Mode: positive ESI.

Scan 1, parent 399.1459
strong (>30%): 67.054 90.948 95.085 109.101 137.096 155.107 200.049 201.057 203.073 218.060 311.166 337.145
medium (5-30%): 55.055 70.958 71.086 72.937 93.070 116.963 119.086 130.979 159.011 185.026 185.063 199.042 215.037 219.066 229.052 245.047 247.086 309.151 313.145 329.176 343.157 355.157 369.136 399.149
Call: Precursor loses CH2O to 369.136, CO2 to 355.157, C3H2O3 to 313.145. Low-mass fragments fit 119.086 C9H11+, 109.101 C8H13+, 95.085 C7H11+, 93.070 C7H9+, 71.086 C5H11+, 67.054 C5H7+, 55.055 C4H7+. Formula: undetermined. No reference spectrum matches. Eluted at 4.0 min.

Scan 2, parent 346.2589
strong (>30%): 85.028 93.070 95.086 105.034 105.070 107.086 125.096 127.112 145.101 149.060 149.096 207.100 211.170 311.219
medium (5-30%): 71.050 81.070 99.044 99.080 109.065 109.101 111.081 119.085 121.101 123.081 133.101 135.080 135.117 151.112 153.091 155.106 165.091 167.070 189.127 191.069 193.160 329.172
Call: Likely formula C18H32O5 ([M+NH4]+, ion C18H36NO5+). This scan alone may not settle the call. Estimated probability 0.84. Eluted at 4.0 min.
Peaks:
  71.050 C4H7O+
  81.070 C6H9+
  85.028 C4H5O2+
  93.070 C7H9+
  95.086 C7H11+
  99.044 C5H7O2+
  99.080 C6H11O+
  105.034 C7H5O+
  105.070 C8H9+
  107.086 C8H11+
  109.065 C7H9O+
  109.101 C8H13+
  111.081 C7H11O+
  119.085 C9H11+
  121.101 C9H13+
  123.081 C8H11O+
  125.096 C8H13O+
  127.112 C8H15O+
  133.101 C10H13+
  135.080 C9H11O+
  135.117 C10H15+
  145.101 C11H13+
  149.060 C9H9O2+
  149.096 C10H13O+
  151.112 C10H15O+
  153.091 C9H13O2+
  155.106 C9H15O2+
  165.091 C10H13O2+
  167.070 C9H11O3+
  189.127 C13H17O+
  211.170 C13H23O2+

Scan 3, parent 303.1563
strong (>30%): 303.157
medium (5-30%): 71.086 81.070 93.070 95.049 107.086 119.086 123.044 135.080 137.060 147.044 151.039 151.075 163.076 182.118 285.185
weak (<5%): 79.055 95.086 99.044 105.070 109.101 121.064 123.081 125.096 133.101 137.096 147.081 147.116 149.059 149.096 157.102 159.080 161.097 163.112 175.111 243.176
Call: Best ion formula, uncertain: C16H24NaO4+. This scan alone may not settle the call. Estimated probability 0.79. Eluted at 4.0 min.
Peaks:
  71.086 C5H11+
  79.055 C6H7+
  81.070 C6H9+
  93.070 C7H9+
  95.049 C6H7O+
  95.086 C7H11+
  99.044 C5H7O2+
  105.070 C8H9+
  107.086 C8H11+
  109.101 C8H13+
  119.086 C9H11+
  121.064 C8H9O+
  123.044 C7H7O2+
  123.081 C8H11O+
  125.096 C8H13O+
  133.101 C10H13+
  135.080 C9H11O+
  137.060 C8H9O2+
  137.096 C9H13O+
  147.044 C9H7O2+
  147.081 C10H11O+
  147.116 C11H15+
  149.059 C9H9O2+
  149.096 C10H13O+
  151.039 C8H7O3+
  151.075 C9H11O2+
  157.102 C12H13+
  161.097 C11H13O+
  163.076 C10H11O2+
  163.112 C11H15O+
  175.111 C12H15O+
  303.157 precursor

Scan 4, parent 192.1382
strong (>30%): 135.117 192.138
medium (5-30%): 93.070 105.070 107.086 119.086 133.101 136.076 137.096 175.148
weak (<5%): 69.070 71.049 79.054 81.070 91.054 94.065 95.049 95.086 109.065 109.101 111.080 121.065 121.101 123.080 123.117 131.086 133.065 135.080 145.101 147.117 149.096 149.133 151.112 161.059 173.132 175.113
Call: Best ion formula, uncertain: C12H18NO+. Estimated probability 0.63. Eluted at 4.1 min.
Peaks:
  69.070 C5H9+
  71.049 C4H7O+
  79.054 C6H7+
  81.070 C6H9+
  91.054 C7H7+
  93.070 C7H9+ loss of C5H9NO
  94.065 C6H8N+ loss of C6H10O
  95.049 C6H7O+ loss of C6H11N
  95.086 C7H11+ loss of C5H7NO
  105.070 C8H9+ loss of C4H9NO
  107.086 C8H11+ loss of C4H7NO
  109.065 C7H9O+ loss of C5H9N
  109.101 C8H13+ loss of C4H5NO
  111.080 C7H11O+ loss of C5H7N
  119.086 C9H11+ loss of C3H7NO
  121.065 C8H9O+ loss of C4H9N
  121.101 C9H13+ loss of C3H5NO
  123.080 C8H11O+ loss of C4H7N
  123.117 C9H15+ loss of C3H3NO
  131.086 C10H11+ loss of C2H7NO
  133.065 C9H9O+ loss of C3H9N
  133.101 C10H13+ loss of C2H5NO
  135.080 C9H11O+ loss of C3H7N
  135.117 C10H15+ loss of C2H3NO
  136.076 C8H10NO+ loss of C4H8
  137.096 C9H13O+ loss of C3H5N
  145.101 C11H13+ loss of CH5NO
  147.117 C11H15+ loss of CH3NO
  149.096 C10H13O+ loss of C2H5N
  149.133 C11H17+ loss of HNCO
  151.112 C10H15O+ loss of C2H3N
  175.113 C12H15O+ loss of NH3
  192.138 precursor

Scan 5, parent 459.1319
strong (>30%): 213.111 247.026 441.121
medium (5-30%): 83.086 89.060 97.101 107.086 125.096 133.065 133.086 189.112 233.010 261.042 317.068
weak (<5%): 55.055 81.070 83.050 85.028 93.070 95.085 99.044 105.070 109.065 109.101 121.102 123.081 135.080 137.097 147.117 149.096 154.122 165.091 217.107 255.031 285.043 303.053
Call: Precursor loses H2O to 441.121. Ranked ion formulas (unconfirmed): C20H27O10S+ (100% of fragment height). If right, neutral C20H26O10S, [M+H]+. Under C20H27O10S+: fragments: 441.121 C20H25O9S+, 317.068 C13H17O7S+, 303.053 C12H15O7S+, 285.043 C12H13O6S+, 261.042 C10H13O6S+, 255.031 C11H11O5S+, 247.026 C9H11O6S+, 233.010 C8H9O6S+, 217.107 C10H17O5+, 213.111 C11H17O4+, 189.112 C9H17O4+, 165.091 C10H13O2+, 149.096 C10H13O+, 147.117 C11H15+, 135.080 C9H11O+, 133.086 C6H13O3+, 133.065 C9H9O+, 125.096 C8H13O+, 109.101 C8H13+, 109.065 C7H9O+, 107.086 C8H11+, 99.044 C5H7O2+, 97.101 C7H13+, 95.085 C7H11+, 93.070 C7H9+, 89.060 C4H9O2+, 83.086 C6H11+, 83.050 C5H7O+, 55.055 C4H7+. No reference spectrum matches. Eluted at 4.1 min.

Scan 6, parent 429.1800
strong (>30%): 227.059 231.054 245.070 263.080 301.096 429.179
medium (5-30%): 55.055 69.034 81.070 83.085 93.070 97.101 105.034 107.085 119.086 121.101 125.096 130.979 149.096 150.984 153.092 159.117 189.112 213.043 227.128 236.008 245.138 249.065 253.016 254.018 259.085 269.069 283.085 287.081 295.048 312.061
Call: Low-mass fragments fit 159.117 C12H15+, 153.092 C9H13O2+, 149.096 C10H13O+, 121.101 C9H13+, 119.086 C9H11+, 107.085 C8H11+, 97.101 C7H13+, 93.070 C7H9+, 83.085 C6H11+, 81.070 C6H9+, 69.034 C4H5O+, 55.055 C4H7+. Ranked ion formulas (unconfirmed): C18H29N4O6S+ (92% of fragment height). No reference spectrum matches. Eluted at 4.1 min.

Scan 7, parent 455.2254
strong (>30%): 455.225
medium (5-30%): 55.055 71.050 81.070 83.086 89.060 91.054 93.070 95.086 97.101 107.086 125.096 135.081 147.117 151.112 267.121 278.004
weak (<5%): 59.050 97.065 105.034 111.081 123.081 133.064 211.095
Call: Best ion formula, uncertain: C21H36NaO9+. This ion alone may not settle the call. Estimated probability 0.55. Eluted at 4.2 min.
Peaks:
  55.055 C4H7+
  59.050 C3H7O+
  71.050 C4H7O+
  81.070 C6H9+
  83.086 C6H11+
  89.060 C4H9O2+
  91.054 C7H7+
  93.070 C7H9+
  95.086 C7H11+
  97.065 C6H9O+
  97.101 C7H13+
  105.034 C7H5O+
  107.086 C8H11+
  111.081 C7H11O+
  123.081 C8H11O+
  125.096 C8H13O+
  133.064 C9H9O+
  135.081 C9H11O+
  147.117 C11H15+
  151.112 C10H15O+
  211.095 C9H16NaO4+
  267.121 C12H20NaO5+
  455.225 precursor

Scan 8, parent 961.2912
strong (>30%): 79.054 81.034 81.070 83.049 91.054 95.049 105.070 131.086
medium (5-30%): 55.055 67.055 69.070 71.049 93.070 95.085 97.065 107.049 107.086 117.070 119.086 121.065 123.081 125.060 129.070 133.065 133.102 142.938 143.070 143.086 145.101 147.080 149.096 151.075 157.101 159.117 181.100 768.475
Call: Low-mass fragments fit 159.117 C12H15+, 157.101 C12H13+, 149.096 C10H13O+, 145.101 C11H13+, 143.086 C11H11+, 133.102 C10H13+, 131.086 C10H11+, 129.070 C10H9+, 125.060 C7H9O2+, 123.081 C8H11O+, 121.065 C8H9O+, 119.086 C9H11+, 117.070 C9H9+, 107.086 C8H11+, 105.070 C8H9+, 97.065 C6H9O+, 95.085 C7H11+, 93.070 C7H9+, 91.054 C7H7+, 83.049 C5H7O+, 81.070 C6H9+, 81.034 C5H5O+, 79.054 C6H7+, 71.049 C4H7O+, 69.070 C5H9+, 67.055 C5H7+, 55.055 C4H7+. Commonly read as 91.054 (benzyl or tropylium), though other structures fit. Formula: undetermined. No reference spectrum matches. Eluted at 4.4 min.

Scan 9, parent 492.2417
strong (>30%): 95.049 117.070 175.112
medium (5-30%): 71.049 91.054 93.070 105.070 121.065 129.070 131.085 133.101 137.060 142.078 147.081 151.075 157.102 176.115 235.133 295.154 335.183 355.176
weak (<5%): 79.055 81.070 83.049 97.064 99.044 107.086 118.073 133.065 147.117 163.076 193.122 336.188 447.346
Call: Likely formula C22H34O11 ([M+NH4]+, ion C22H38NO11+). Estimated probability 0.88. Eluted at 4.5 min.
Peaks:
  71.049 C4H7O+
  79.055 C6H7+
  81.070 C6H9+
  91.054 C7H7+
  93.070 C7H9+
  95.049 C6H7O+
  105.070 C8H9+
  107.086 C8H11+
  117.070 C9H9+
  121.065 C8H9O+
  129.070 C10H9+
  131.085 C10H11+
  133.065 C9H9O+
  133.101 C10H13+
  137.060 C8H9O2+
  147.081 C10H11O+
  147.117 C11H15+
  151.075 C9H11O2+
  157.102 C12H13+
  175.112 C12H15O+
  235.133 C14H19O3+
  295.154 C16H23O5+
  355.176 C18H27O7+

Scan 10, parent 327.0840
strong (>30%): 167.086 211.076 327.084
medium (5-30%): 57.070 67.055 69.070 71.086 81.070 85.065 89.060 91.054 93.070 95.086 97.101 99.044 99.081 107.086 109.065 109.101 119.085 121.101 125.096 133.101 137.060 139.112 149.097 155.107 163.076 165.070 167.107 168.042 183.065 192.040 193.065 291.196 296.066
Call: Likely formula C16H16O6 ([M+Na]+, ion C16H16NaO6+). Estimated probability 0.75. Eluted at 4.7 min.
Peaks:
  57.070 C4H9+
  67.055 C5H7+
  69.070 C5H9+
  71.086 C5H11+
  81.070 C6H9+
  85.065 C5H9O+
  89.060 C4H9O2+
  91.054 C7H7+
  93.070 C7H9+
  95.086 C7H11+
  99.044 C5H7O2+
  99.081 C6H11O+
  107.086 C8H11+
  109.065 C7H9O+
  109.101 C8H13+
  119.085 C9H11+
  121.101 C9H13+
  125.096 C8H13O+
  133.101 C10H13+
  137.060 C8H9O2+
  149.097 C10H13O+
  163.076 C10H11O2+
  165.070 C13H9+
  167.086 C13H11+
  168.042 C8H8O4+•
  183.065 C9H11O4+
  192.040 C8H9NaO4+•
  193.065 C14H9O+
  211.076 C14H11O2+
  327.084 precursor

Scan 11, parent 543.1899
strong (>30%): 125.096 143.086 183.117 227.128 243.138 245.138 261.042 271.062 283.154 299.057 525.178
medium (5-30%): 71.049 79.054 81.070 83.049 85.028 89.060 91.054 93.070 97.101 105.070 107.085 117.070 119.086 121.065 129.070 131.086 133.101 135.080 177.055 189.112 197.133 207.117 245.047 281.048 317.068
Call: Precursor loses H2O to 525.178. Low-mass fragments fit 143.086 C11H11+, 133.101 C10H13+, 131.086 C10H11+, 129.070 C10H9+, 125.096 C8H13O+, 121.065 C8H9O+, 119.086 C9H11+, 117.070 C9H9+, 107.085 C8H11+, 105.070 C8H9+, 97.101 C7H13+, 93.070 C7H9+, 91.054 C7H7+, 89.060 C4H9O2+, 85.028 C4H5O2+, 83.049 C5H7O+, 81.070 C6H9+, 79.054 C6H7+, 71.049 C4H7O+. Ranked ion formulas (unconfirmed): C34H27N2O5+ (95% of fragment height); C26H31N4O7S+ (100% of fragment height). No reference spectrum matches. Eluted at 4.7 min.

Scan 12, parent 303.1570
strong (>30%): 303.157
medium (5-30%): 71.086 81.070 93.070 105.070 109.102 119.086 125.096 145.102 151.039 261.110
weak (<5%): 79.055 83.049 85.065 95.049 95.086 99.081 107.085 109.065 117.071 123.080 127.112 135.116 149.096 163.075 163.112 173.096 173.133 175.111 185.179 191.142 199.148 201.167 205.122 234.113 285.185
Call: Best ion formula, uncertain: C16H24NaO4+. Estimated probability 0.59. Eluted at 4.8 min.
Peaks:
  71.086 C5H11+
  79.055 C6H7+
  81.070 C6H9+
  83.049 C5H7O+
  85.065 C5H9O+
  93.070 C7H9+
  95.049 C6H7O+
  95.086 C7H11+
  99.081 C6H11O+
  105.070 C8H9+
  107.085 C8H11+
  109.065 C7H9O+
  109.102 C8H13+
  117.071 C9H9+
  119.086 C9H11+
  123.080 C8H11O+
  125.096 C8H13O+
  127.112 C8H15O+
  135.116 C10H15+
  145.102 C11H13+
  149.096 C10H13O+
  151.039 C8H7O3+
  163.075 C10H11O2+
  163.112 C11H15O+
  173.096 C12H13O+
  173.133 C13H17+
  175.111 C12H15O+
  191.142 C13H19O+
  199.148 C15H19+
  205.122 C13H17O2+ loss of C3H7NaO2
  261.110 C13H18NaO4+ loss of C3H6
  303.157 precursor

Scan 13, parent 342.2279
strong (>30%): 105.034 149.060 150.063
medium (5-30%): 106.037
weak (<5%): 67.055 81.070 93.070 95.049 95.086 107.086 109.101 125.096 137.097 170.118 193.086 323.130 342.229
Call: Composition C18H32NO5+; not identified further. This scan alone may not settle the call. Estimated probability 0.93. Eluted at 4.9 min.
Peaks:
  105.034 C7H5O+
  149.060 C9H9O2+
  170.118 C9H16NO2+
  342.229 precursor

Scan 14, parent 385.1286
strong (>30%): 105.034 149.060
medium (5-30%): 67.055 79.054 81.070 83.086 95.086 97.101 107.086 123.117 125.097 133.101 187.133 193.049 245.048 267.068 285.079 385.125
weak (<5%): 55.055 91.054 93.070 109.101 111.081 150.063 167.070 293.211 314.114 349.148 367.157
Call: Low-mass fragments fit 133.101 C10H13+, 125.097 C8H13O+, 123.117 C9H15+, 107.086 C8H11+, 97.101 C7H13+, 95.086 C7H11+, 83.086 C6H11+, 81.070 C6H9+, 79.054 C6H7+, 67.055 C5H7+. Formula: undetermined. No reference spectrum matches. Eluted at 4.9 min.

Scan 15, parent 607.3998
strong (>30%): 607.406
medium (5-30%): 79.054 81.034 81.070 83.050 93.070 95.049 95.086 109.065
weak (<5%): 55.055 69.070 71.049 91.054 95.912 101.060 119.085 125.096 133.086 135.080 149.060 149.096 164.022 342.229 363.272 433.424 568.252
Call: Low-mass fragments fit 149.096 C10H13O+, 135.080 C9H11O+, 133.086 C6H13O3+, 125.096 C8H13O+, 119.085 C9H11+, 109.065 C7H9O+, 101.060 C5H9O2+, 95.086 C7H11+, 95.049 C6H7O+, 93.070 C7H9+, 91.054 C7H7+, 83.050 C5H7O+, 81.070 C6H9+, 81.034 C5H5O+, 79.054 C6H7+, 71.049 C4H7O+, 69.070 C5H9+, 55.055 C4H7+. Commonly read as 133.086 (polyethylene glycol unit), 91.054 (benzyl or tropylium), though other structures fit. Formula: undetermined. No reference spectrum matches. Eluted at 4.9 min.

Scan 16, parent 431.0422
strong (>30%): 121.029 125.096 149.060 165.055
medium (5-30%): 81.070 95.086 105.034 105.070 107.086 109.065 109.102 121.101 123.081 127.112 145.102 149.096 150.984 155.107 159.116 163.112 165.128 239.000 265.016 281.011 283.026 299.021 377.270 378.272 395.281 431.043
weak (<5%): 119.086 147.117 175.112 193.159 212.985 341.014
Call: Ranked ion formulas (unconfirmed): C20H15O9S+ (89% of fragment height). Under C20H15O9S+: main product ions: 299.021 C12H11O7S+, 283.026 C12H11O6S+, 281.011 C12H9O6S+, 265.016 C12H9O5S+, 239.000 C10H7O5S+, 212.985 C8H5O5S+, 165.055 C9H9O3+, 149.060 C9H9O2+, 121.029 C7H5O2+, 105.070 C8H9+, 105.034 C7H5O+. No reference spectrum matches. Eluted at 4.9 min.

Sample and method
Instrument: Q Exactive
Method: C18 RP-UHPLC Q Exactive positive
Run type: blank
Project: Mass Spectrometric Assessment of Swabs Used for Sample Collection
Tags: Swab, metabolomics, GNPS, feces
